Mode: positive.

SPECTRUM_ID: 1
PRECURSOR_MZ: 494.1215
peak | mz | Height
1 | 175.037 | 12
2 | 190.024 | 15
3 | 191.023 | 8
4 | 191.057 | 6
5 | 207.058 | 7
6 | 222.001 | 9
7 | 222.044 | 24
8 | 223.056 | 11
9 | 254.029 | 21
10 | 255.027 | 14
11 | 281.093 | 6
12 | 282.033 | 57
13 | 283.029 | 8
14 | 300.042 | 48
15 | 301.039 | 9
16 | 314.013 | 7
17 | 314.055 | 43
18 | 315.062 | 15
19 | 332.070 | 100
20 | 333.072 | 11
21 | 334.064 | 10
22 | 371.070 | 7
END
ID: Precursor loses C6H10O5 to 332.070, C6H12O6 to 314.055. Candidate ion formulas, none certain: C21H24N3O9S+, score 0.09. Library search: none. RT = 2.8 min

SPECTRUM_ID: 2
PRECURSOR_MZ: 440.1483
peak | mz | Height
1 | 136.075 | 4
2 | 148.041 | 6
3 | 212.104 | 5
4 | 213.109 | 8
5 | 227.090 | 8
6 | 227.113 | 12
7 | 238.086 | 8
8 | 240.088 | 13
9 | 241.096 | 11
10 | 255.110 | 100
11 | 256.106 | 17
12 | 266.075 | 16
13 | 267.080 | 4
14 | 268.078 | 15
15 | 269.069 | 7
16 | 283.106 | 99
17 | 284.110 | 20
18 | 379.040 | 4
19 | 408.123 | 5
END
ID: Candidate ion formulas, none certain: C19H26N3O7S+, score 0.18. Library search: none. RT = 3.1 min

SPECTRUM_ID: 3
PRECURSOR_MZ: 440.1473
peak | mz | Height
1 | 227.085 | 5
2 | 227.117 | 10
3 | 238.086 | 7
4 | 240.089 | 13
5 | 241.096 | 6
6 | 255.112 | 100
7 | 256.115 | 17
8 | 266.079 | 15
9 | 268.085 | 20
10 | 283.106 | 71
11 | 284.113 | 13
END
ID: Candidate ion formulas, none certain: C19H26N3O7S+, score 0.15. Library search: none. RT = 3.1 min

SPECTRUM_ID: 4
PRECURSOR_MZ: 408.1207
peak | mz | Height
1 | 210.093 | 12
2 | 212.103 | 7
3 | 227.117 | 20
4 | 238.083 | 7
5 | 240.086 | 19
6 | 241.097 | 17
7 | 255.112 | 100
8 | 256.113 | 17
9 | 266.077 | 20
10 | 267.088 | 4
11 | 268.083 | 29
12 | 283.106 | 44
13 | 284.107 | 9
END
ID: C18H22N3O6S+; most likely C18H21N3O6S as [M+H]+. No structure assigned. RT = 3.2 min.
Peak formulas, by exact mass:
283.106 C16H15N2O3+ (C2H7NO3S lost)
255.112 C15H15N2O2+ (C3H7NO4S lost)
241.097 C14H13N2O2+ (C4H9NO4S lost)
227.117 C14H15N2O+ (C4H7NO5S lost)
212.103 C9H14N3O3+ (C9H8O3S lost)
210.093 C11H16NOS+ (C7H6N2O5 lost)

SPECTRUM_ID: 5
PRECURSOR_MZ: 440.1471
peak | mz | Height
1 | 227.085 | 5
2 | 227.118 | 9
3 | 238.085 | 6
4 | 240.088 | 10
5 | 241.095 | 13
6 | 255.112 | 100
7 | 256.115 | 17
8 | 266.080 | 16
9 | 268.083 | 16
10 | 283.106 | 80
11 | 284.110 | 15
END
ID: Candidate ion formulas, none certain: C19H26N3O7S+, score 0.19. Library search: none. RT = 3.3 min

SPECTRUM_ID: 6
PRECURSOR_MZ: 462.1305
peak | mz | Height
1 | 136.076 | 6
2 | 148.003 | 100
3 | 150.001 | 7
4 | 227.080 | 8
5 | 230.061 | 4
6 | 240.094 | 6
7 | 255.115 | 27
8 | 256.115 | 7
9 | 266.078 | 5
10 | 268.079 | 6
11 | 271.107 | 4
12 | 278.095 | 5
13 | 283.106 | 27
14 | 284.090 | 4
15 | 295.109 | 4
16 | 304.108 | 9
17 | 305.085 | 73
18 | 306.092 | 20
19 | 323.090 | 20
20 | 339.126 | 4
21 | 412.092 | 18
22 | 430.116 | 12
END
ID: Candidate ion formulas, none certain: C21H24N3O7S+, score 0.23. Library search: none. RT = 3.3 min

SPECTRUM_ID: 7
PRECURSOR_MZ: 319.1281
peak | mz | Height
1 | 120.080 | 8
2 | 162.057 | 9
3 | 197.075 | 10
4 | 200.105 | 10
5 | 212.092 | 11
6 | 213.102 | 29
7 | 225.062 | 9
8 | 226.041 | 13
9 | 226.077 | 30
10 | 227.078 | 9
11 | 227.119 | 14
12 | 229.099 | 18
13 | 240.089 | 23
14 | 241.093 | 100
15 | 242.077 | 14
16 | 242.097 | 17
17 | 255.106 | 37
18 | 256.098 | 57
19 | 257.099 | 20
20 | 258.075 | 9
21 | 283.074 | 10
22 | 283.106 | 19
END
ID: C16H19N2O5+; most likely C16H18N2O5 as [M+H]+. No structure assigned. RT = 3.4 min.
Chance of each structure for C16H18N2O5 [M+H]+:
C=CC1=C(C)C(O)(C=C2NC(=O)C(CCC(=O)O)=C2C)NC1=O (0.09)
C=CC1=C(C)C(=O)NC1(O)C=C1NC(=O)C(CCC(=O)O)=C1C (0.08)
C=CC1=C(C)C(=O)NC1=CC1(O)NC(=O)C(CCC(=O)O)=C1C (0.05)
something else (0.78)
Peak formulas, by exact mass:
283.106 C16H15N2O3+ (2 H2O lost)
258.075 C14H12NO4+ (C2H7NO lost)
256.098 C15H14NO3+ (CH5NO2 lost)
227.119 C14H15N2O+ (C2H4O4 lost)
213.102 C13H13N2O+ (C3H6O4 lost)
212.092 C10H14NO4+ (C6H5NO lost)
200.105 C13H14NO+ (C3H5NO4 lost)
120.080 C8H10N+ (C8H9NO5 lost)

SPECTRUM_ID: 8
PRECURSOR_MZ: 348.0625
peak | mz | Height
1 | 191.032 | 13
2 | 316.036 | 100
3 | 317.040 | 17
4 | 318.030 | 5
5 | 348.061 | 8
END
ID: [M+H]+ of C15H13N3O5S; best candidate, uncertain: COC(=O)Nc1nc2ccc(S(=O)(=O)c3ccc(O)cc3)cc2[nH]1. RT = 3.4 min.
Chance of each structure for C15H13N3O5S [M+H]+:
COC(=O)Nc1nc2ccc(S(=O)(=O)c3ccc(O)cc3)cc2[nH]1 (0.65)
something else (0.35)
Peak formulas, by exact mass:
348.061 C15H14N3O5S+ (precursor)
316.036 C14H10N3O4S+ (CH4O lost)
191.032 C10H7O4+ (C5H7N3OS lost)

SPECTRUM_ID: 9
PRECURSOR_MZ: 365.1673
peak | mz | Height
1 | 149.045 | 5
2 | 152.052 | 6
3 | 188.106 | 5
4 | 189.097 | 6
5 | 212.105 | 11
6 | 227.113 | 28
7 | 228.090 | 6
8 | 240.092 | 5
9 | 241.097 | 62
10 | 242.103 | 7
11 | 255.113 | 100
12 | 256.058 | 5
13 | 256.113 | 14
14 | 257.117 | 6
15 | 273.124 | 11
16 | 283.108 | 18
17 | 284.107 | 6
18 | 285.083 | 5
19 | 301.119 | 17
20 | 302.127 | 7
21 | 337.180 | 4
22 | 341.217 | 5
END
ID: C18H25N2O6+; most likely C18H24N2O6 as [M+H]+. No structure assigned. RT = 3.5 min.
Peak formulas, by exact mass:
301.119 C16H17N2O4+ (C2H8O2 lost)
283.108 C16H15N2O3+ (C2H10O3 lost)
273.124 C15H17N2O3+ (C3H8O3 lost)
255.113 C15H15N2O2+ (C3H10O4 lost)
212.105 C14H14NO+ (C4H11NO5 lost)
188.106 C12H14NO+ (C6H11NO5 lost)
149.045 C5H9O5+

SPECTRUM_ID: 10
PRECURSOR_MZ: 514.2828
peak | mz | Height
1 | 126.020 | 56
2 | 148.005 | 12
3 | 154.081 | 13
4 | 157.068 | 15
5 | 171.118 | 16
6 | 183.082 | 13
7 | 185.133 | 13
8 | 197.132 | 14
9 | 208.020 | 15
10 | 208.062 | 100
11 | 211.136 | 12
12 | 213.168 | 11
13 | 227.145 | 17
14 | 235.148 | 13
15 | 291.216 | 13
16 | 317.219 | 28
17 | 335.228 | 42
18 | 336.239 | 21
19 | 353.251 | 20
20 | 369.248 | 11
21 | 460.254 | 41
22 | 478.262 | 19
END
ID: C26H44NO7S+; most likely C26H43NO7S as [M+H]+. No structure assigned. Class: Steroids and steroid derivatives. RT = 3.6 min.
Chance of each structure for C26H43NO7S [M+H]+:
7-oxo-taurodeoxycholate, CC(CCC(=O)NCCS(=O)(=O)O)C1CCC2C3C(=O)CC4CC(O)CCC4(C)C3CC(O)C12C (0.10)
CC(CCC(=O)NCCS(=O)(=O)O)C1C(O)CC2C3C(=O)CC4CC(O)CCC4(C)C3CCC21C (in silico) (0.10)
something else (0.80)
Peak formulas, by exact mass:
478.262 C26H40NO5S+ (2 H2O lost)
460.254 C26H38NO4S+ (3 H2O lost)
336.239 C16H34NO6+ (C10H10OS lost)
291.216 C15H31O5+
235.148 C18H19+
227.145 C13H23OS+
213.168 C13H25S+
208.062 C7H14NO4S+
197.132 C15H17+
183.082 C10H15OS+
171.118 C10H19S+
157.068 C8H13OS+
148.005 C4H6NO3S+
126.020 C2H8NO3S+

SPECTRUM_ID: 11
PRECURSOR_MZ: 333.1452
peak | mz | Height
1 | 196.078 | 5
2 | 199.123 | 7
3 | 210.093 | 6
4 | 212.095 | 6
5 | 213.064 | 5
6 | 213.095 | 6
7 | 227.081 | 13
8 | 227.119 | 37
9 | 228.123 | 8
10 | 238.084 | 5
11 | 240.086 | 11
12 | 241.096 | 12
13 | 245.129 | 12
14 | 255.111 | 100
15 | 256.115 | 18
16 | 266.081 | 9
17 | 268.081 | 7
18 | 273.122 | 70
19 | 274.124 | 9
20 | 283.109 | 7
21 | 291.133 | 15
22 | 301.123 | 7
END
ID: C17H21N2O5+; most likely C17H20N2O5 as [M+H]+. No structure assigned. RT = 3.6 min.
Peak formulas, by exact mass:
291.133 C15H19N2O4+ (C2H2O lost)
283.109 C16H15N2O3+ (CH6O2 lost)
273.122 C15H17N2O3+ (C2H4O2 lost)
266.081 C16H12NO3+ (CH9NO2 lost)
255.111 C15H15N2O2+ (C2H6O3 lost)
245.129 C14H17N2O2+ (C3H4O3 lost)
241.096 C14H13N2O2+ (C3H8O3 lost)
240.086 C11H14NO5+ (C6H7N lost)
238.084 C15H12NO2+ (C2H9NO3 lost)
227.119 C14H15N2O+ (C3H6O4 lost)
227.081 C13H11N2O2+ (C4H10O3 lost)
213.064 C12H9N2O2+ (C5H12O3 lost)
199.123 C13H15N2+ (C4H6O5 lost)

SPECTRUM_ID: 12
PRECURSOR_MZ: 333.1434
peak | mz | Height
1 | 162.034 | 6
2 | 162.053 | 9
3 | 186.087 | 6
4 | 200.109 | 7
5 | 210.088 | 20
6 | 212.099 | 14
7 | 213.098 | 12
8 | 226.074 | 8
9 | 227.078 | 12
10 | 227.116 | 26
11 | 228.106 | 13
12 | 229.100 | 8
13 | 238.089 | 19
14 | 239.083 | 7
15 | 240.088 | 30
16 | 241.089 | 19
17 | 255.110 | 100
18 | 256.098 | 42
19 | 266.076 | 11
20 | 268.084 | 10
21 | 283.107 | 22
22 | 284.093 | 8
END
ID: Ion formula probably C17H21N2O5+. This ion alone may not settle the call. RT = 3.9 min.
Peak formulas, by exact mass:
284.093 C16H14NO4+ (CH7NO lost)
283.107 C16H15N2O3+ (CH6O2 lost)
256.098 C15H14NO3+ (C2H7NO2 lost)
255.110 C15H15N2O2+ (C2H6O3 lost)
239.083 C14H11N2O2+ (C3H10O3 lost)
227.116 C14H15N2O+ (C3H6O4 lost)

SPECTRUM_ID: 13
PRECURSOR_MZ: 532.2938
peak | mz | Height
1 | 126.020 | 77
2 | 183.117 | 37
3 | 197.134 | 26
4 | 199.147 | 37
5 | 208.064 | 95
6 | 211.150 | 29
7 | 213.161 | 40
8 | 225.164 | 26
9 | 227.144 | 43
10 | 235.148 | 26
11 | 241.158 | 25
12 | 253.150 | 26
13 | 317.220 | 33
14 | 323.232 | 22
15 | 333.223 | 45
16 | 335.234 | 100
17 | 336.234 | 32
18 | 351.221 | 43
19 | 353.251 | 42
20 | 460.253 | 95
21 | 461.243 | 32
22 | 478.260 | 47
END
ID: Ion formula probably C26H46NO8S+. Class: Steroids and steroid derivatives. RT = 3.9 min.
Chance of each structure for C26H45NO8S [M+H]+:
CC(CCC(=O)NCCS(=O)(=O)O)C1CCC2(O)C3C(O)CC4CC(O)CC(O)C4(C)C3CCC12C (0.15)
CC(CCC(=O)NCCS(=O)(=O)O)C1CCC2C3C(O)CC4C(O)C(O)CCC4(C)C3CC(O)C12C (0.09)
CCC12CCC(O)CC1C(O)C(O)C1C3CCC(C(C)CCC(=O)NCCS(=O)(=O)O)C3C(O)CC12 (0.06)
something else (0.70)
Peak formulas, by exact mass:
478.260 C26H40NO5S+ (3 H2O lost)
460.253 C26H38NO4S+ (H8O4 lost)
351.221 C17H35O5S+ (C9H11NO3 lost)
335.234 C24H31O+ (C2H15NO7S lost)
241.158 C17H21O+
235.148 C18H19+
225.164 C17H21+
211.150 C13H23S+
208.064 C7H14NO4S+
199.147 C15H19+
197.134 C12H21S+
183.117 C14H15+

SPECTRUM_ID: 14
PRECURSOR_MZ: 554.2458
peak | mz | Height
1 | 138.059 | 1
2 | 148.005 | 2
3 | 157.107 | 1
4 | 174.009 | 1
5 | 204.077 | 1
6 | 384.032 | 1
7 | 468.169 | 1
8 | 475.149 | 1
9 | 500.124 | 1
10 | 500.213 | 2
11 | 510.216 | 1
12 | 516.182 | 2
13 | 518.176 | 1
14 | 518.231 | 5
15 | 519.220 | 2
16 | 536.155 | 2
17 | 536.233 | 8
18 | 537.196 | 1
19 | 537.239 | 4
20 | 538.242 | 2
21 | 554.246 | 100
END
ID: Ion formula probably C29H36N3O8+. This scan alone may not settle the call. RT = 4.2 min.
Peak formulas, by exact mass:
554.246 C29H36N3O8+ (precursor)
536.233 C29H34N3O7+ (H2O lost)
518.231 C29H32N3O6+ (2 H2O lost)
204.077 C10H10N3O2+

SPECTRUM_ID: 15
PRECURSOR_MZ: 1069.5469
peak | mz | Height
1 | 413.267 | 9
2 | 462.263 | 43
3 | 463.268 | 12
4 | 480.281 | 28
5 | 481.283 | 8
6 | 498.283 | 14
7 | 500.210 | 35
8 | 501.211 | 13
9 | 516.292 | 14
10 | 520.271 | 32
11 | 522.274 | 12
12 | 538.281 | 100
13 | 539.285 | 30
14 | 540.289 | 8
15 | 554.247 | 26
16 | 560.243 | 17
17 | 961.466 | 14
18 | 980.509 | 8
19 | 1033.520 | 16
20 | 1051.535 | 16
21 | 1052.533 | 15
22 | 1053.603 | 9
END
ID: The ion is C52H90KN2O14S2+. This ion alone may not settle the call. RT = 4.3 min

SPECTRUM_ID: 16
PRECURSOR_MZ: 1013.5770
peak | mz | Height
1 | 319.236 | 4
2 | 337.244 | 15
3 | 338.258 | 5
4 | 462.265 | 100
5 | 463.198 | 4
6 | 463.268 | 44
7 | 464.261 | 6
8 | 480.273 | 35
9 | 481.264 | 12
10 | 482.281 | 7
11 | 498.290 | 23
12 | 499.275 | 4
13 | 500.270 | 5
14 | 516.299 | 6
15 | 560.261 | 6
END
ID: Ion formula probably C52H89N2O13S2+. This ion alone may not settle the call. RT = 4.4 min.
Peak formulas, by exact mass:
319.236 C19H31N2O2+

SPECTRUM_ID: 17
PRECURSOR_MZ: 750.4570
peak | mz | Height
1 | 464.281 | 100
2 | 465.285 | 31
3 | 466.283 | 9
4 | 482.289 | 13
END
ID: Candidate ion formulas, none certain: C44H64NO9+, score 0.18. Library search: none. RT = 4.6 min

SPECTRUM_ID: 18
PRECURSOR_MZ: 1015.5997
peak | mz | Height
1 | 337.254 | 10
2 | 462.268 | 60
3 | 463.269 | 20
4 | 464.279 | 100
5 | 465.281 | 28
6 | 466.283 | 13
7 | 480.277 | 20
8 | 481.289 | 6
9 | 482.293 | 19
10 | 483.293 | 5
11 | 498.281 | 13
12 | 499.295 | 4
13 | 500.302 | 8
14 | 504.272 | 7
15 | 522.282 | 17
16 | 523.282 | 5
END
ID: C54H88NaO16+; most likely C27H44O8 as [2M+Na]+. No structure assigned. This ion alone may not settle the call. RT = 4.7 min

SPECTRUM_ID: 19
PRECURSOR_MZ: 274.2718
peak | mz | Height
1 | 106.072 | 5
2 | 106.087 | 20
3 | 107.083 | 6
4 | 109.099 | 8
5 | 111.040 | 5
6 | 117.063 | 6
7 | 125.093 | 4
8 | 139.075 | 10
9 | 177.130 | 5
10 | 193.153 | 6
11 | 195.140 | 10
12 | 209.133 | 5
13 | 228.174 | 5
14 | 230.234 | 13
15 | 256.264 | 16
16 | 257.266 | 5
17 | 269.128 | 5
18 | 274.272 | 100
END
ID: The ion is C16H36NO2+. This scan alone may not settle the call. RT = 4.8 min

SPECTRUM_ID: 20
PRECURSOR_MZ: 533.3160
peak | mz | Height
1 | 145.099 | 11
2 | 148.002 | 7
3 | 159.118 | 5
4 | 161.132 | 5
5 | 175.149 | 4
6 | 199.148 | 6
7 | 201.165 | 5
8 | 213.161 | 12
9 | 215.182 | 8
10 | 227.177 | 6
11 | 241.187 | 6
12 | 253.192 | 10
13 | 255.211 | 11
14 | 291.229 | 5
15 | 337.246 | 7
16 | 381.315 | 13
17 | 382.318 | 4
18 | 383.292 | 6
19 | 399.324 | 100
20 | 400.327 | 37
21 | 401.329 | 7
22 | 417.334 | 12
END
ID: The ion is C27H49O8S+. Some main peaks are unassigned, so the spectrum may be mixed. RT = 4.8 min

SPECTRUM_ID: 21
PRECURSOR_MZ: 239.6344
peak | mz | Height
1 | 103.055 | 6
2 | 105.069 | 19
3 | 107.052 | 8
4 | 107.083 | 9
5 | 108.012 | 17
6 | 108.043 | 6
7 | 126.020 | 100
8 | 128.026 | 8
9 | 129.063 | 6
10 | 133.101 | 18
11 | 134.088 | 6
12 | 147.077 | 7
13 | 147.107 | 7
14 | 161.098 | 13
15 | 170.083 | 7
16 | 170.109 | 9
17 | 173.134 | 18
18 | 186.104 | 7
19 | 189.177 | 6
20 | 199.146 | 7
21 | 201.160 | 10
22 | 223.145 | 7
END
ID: Formula: undetermined. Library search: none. RT = 4.8 min

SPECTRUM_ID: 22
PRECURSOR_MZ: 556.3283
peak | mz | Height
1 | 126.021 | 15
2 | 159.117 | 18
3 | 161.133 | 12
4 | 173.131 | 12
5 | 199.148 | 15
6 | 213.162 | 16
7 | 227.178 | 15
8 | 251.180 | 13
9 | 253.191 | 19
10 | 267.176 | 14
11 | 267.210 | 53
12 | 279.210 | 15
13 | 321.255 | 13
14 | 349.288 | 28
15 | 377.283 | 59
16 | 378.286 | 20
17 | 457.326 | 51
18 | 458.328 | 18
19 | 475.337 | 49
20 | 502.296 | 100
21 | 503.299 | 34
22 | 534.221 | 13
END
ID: C29H50NO7S+; most likely C29H49NO7S as [M+H]+. No structure assigned. Class: Steroids and steroid derivatives. RT = 4.8 min.
Chance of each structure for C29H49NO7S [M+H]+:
CC(=CCCC(C)C1CCC2C3C(O)CC4CC(O)CCC4(C)C3CC(O)C12C)C(=O)NCCS(=O)(=O)O (in silico) (0.12)
something else (0.88)
Peak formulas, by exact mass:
502.296 C29H44NO4S+ (3 H2O lost)
475.337 C29H47O5+ (H3NO2S lost)
457.326 C29H45O4+ (H5NO3S lost)
349.288 C26H37+
279.210 C21H27+
267.210 C20H27+
227.178 C17H23+
213.162 C16H21+
199.148 C15H19+
173.131 C13H17+
161.133 C12H17+
159.117 C12H15+
126.021 C2H8NO3S+

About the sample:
Source given for the study: animalia
Acquired on: maXis
Preparation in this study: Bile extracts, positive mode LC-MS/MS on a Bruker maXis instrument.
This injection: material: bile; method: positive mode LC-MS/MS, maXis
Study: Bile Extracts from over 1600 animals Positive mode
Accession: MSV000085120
